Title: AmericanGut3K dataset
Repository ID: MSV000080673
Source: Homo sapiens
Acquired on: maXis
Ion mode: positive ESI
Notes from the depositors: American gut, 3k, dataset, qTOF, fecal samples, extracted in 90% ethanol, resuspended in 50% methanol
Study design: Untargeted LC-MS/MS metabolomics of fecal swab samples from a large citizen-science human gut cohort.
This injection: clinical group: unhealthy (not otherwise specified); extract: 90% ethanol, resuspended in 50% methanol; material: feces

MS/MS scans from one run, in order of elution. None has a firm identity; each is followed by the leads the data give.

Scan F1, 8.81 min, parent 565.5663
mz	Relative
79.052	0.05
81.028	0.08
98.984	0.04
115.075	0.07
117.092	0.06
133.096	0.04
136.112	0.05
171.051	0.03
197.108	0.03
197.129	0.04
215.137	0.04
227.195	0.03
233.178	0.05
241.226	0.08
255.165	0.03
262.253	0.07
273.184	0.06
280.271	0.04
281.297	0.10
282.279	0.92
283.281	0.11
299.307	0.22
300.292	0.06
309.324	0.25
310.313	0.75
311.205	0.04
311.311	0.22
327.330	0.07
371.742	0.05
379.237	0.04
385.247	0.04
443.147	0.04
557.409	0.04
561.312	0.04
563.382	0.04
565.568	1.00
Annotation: Tentative composition C36H73N2O2+. A better scan would help confirm this.

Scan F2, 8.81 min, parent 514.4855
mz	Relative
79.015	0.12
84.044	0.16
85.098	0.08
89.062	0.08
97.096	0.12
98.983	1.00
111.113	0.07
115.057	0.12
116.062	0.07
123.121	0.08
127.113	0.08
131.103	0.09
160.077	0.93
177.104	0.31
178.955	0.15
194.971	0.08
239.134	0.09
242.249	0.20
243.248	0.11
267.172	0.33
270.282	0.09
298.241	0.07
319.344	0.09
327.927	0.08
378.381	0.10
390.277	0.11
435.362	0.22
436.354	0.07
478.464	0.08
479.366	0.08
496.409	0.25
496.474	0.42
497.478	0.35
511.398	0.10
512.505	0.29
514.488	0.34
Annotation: Ion formula C31H64NO4+; adduct and structure open. A better scan would help confirm this.

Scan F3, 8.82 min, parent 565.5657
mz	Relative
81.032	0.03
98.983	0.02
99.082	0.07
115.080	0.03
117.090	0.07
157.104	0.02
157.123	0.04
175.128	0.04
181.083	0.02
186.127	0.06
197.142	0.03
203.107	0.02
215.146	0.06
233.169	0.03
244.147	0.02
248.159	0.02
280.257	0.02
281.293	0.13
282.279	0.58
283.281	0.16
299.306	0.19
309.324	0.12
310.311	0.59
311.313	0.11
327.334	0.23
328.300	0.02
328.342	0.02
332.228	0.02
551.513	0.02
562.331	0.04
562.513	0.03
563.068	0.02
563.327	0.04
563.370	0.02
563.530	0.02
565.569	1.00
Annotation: Candidate ion formulas, none certain: C36H73N2O2+ (score 0.48, explains 60%). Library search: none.

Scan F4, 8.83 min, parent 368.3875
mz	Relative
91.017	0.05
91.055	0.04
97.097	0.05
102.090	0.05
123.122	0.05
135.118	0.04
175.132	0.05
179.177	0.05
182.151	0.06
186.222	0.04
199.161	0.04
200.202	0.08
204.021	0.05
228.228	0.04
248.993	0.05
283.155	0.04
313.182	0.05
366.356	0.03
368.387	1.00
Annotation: Ion formula C24H50NO+; adduct and structure open. A better scan would help confirm this.

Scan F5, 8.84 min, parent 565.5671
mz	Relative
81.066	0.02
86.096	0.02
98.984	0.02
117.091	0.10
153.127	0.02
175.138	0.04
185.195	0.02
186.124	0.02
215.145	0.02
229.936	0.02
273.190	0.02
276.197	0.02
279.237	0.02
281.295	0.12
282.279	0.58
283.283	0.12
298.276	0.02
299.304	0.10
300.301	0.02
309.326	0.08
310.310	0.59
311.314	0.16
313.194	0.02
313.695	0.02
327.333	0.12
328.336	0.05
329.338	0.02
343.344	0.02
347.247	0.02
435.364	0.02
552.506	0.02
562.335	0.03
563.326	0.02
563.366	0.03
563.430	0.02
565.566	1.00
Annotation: Likely N-[2-(hexadecanoylamino)ethyl]octadecanamide, CCCCCCCCCCCCCCCCCC(=O)NCCNC(=O)CCCCCCCCCCCCCCC or a close isomer (C36H72N2O2, [M+H]+). Estimated probability 0.71.
Ranked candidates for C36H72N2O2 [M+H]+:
  N-[2-(hexadecanoylamino)ethyl]octadecanamide, CCCCCCCCCCCCCCCCCC(=O)NCCNC(=O)CCCCCCCCCCCCCCC: 71%
  something else: 29%
Peaks:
  565.566 = precursor
  327.333 = C20H43N2O+
  310.310 = C20H40NO+
  309.326 = C20H41N2+
  299.304 = C18H39N2O+
  282.279 = C18H36NO+
  281.295 = C18H37N2+
  117.091 = C6H13O2+

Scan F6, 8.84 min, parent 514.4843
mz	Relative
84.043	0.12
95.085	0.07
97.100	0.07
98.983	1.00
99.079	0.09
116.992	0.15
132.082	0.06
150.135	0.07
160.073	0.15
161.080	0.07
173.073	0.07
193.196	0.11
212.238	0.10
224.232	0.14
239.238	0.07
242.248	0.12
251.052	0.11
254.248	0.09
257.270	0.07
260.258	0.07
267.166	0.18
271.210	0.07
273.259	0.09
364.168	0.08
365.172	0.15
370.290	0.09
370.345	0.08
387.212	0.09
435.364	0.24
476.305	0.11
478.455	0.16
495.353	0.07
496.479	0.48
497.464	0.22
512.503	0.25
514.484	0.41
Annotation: Ion formula C31H64NO4+; adduct and structure open. A better scan would help confirm this. Some main peaks are unassigned, so the spectrum may be mixed.

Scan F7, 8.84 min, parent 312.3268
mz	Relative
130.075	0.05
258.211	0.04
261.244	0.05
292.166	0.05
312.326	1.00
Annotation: Tentative composition C20H42NO+. A better scan would help confirm this.

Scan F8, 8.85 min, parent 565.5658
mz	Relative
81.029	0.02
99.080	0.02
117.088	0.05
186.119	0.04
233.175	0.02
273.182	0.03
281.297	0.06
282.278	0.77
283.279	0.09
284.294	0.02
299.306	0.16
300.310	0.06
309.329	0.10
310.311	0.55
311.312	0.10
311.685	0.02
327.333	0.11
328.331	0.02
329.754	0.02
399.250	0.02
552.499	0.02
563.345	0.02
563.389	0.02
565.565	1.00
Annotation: Likely N-[2-(hexadecanoylamino)ethyl]octadecanamide, CCCCCCCCCCCCCCCCCC(=O)NCCNC(=O)CCCCCCCCCCCCCCC or a close isomer (C36H72N2O2, [M+H]+). Likely class: Fatty Acyls. A better scan would help confirm this. Estimated probability 0.74.
Ranked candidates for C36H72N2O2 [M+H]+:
  N-[2-(hexadecanoylamino)ethyl]octadecanamide, CCCCCCCCCCCCCCCCCC(=O)NCCNC(=O)CCCCCCCCCCCCCCC: 74%
  something else: 26%
Peaks:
  565.565 = precursor
  310.311 = C20H40NO+
  299.306 = C18H39N2O+
  282.278 = C18H36NO+

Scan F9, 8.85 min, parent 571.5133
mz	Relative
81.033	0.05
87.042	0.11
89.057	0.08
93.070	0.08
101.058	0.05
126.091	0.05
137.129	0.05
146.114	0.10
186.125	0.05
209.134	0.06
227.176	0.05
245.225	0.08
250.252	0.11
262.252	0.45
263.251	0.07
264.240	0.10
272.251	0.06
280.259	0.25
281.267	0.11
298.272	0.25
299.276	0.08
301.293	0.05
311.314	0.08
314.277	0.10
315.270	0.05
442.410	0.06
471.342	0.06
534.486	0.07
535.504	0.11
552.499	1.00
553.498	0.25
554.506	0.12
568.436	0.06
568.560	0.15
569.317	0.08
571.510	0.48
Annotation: A weak lead: Cer 34:1;O4, C34H67NO5, [M+H]+. The selected precursor is its M+1 isotope peak. Estimated probability 0.56.

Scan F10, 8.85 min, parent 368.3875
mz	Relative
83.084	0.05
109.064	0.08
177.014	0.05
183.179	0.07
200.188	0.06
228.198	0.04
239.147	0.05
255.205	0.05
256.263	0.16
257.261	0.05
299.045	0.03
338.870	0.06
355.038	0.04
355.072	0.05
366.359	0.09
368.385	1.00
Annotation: Tentative composition C24H50NO+.

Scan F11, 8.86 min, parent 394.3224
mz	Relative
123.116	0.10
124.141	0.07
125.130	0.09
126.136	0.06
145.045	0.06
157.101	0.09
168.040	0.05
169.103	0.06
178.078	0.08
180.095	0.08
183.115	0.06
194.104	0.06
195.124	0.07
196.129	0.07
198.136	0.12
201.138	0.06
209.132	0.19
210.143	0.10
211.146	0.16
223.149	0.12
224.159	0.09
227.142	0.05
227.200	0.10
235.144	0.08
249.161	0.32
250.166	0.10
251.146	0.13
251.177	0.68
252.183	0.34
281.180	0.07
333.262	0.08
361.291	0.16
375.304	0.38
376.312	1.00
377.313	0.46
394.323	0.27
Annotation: Neutral losses: H2O to 376.312. By mass alone: 157.101 C12H13+, 123.116 C9H15+. Formula: undetermined. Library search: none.

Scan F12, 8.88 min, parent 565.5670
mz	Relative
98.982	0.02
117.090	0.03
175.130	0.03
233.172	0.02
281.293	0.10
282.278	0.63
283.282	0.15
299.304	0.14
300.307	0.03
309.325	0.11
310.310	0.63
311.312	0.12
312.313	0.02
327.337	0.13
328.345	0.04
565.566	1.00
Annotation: Likely N-[2-(hexadecanoylamino)ethyl]octadecanamide, CCCCCCCCCCCCCCCCCC(=O)NCCNC(=O)CCCCCCCCCCCCCCC or a close isomer (C36H72N2O2, [M+H]+). Estimated probability 0.72.
Ranked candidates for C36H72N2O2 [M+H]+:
  N-[2-(hexadecanoylamino)ethyl]octadecanamide, CCCCCCCCCCCCCCCCCC(=O)NCCNC(=O)CCCCCCCCCCCCCCC: 72%
  something else: 28%
Peaks:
  565.566 = precursor
  327.337 = C20H43N2O+
  310.310 = C20H40NO+
  309.325 = C20H41N2+
  299.304 = C18H39N2O+
  282.278 = C18H36NO+
  281.293 = C18H37N2+
  117.090 = C6H13O2+

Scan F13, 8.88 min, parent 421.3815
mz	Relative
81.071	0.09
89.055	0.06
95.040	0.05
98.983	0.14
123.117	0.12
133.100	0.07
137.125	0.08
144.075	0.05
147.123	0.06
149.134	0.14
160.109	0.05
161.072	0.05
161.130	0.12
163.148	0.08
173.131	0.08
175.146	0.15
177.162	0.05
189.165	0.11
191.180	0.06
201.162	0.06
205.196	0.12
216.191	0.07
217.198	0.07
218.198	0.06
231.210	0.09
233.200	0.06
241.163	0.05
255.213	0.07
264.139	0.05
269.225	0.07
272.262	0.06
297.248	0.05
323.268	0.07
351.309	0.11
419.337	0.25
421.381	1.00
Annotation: Tentative composition C31H49+. A better scan would help confirm this.

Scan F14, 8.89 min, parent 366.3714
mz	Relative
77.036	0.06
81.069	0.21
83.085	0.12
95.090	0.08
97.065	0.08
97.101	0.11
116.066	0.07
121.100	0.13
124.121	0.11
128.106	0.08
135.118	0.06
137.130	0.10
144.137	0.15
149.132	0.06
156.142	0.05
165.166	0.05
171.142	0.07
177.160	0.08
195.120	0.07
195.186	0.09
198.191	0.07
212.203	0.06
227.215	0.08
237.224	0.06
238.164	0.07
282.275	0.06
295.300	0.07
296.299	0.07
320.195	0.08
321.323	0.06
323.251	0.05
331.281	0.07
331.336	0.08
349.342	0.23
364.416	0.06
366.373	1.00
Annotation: Likely the lipid FA 24:1 amide (C24H47NO, [M+H]+).

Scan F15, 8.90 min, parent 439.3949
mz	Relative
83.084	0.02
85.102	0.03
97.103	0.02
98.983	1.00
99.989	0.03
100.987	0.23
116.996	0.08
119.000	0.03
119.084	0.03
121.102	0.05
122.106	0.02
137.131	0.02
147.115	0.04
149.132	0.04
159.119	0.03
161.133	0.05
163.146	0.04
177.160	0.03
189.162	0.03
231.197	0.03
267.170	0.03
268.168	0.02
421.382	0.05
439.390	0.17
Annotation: Tentative composition C31H51O+. A better scan would help confirm this. Some main peaks are unassigned, so the spectrum may be mixed.

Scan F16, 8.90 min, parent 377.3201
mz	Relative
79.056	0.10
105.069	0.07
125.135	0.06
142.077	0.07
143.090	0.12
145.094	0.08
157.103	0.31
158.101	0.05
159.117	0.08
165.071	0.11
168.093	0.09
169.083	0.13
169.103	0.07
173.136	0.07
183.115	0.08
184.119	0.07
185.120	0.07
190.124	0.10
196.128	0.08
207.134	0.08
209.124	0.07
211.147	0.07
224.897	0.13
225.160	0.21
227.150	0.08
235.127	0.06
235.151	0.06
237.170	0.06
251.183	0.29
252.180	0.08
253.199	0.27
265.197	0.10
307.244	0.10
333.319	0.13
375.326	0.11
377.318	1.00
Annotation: Ion formula C28H41+; adduct and structure open. A better scan would help confirm this. Some main peaks are unassigned, so the spectrum may be mixed.
